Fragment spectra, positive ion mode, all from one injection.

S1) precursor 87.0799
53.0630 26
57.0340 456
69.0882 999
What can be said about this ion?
Tentative composition C5H11O+. Much of the strong signal is not assigned to this ion. RT 820 s.

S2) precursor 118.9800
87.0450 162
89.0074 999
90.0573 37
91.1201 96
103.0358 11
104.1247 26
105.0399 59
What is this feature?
Reads as inorganic or metal-containing ion. This scan alone may not settle the call. Estimated probability 0.78. RT 820 s.

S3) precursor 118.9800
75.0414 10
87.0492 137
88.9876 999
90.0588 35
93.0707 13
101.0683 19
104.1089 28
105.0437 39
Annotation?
Reads as inorganic or metal-containing ion. This scan alone may not settle the call. Estimated probability 0.78. RT 821 s.

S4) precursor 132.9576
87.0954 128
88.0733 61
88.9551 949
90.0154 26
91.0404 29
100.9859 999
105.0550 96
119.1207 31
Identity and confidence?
Reads as inorganic or metal-containing ion. This scan alone may not settle the call. Estimated probability 0.69. RT 821 s.

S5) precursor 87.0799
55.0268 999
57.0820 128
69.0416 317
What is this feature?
Tentative composition C5H11O+. Much of the strong signal is not assigned to this ion. RT 822 s.

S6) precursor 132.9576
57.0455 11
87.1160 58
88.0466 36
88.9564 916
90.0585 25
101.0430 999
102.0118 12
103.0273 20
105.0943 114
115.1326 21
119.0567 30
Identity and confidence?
Reads as inorganic or metal-containing ion. This scan alone may not settle the call. Estimated probability 0.70. RT 822 s.

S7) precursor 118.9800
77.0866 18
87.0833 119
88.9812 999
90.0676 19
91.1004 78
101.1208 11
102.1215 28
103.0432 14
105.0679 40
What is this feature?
Reads as inorganic or metal-containing ion. This scan alone may not settle the call. Estimated probability 0.78. RT 823 s.

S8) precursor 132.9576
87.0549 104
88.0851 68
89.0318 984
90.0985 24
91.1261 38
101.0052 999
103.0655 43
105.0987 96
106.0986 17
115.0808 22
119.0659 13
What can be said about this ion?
Reads as inorganic or metal-containing ion. This scan alone may not settle the call. Estimated probability 0.77. RT 823 s.

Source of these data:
Sample origin: Homo sapiens
MS platform: LTQ Orbitrap Velos (Thermo Scientific)
Sample metadata: material: maternal plasma
Data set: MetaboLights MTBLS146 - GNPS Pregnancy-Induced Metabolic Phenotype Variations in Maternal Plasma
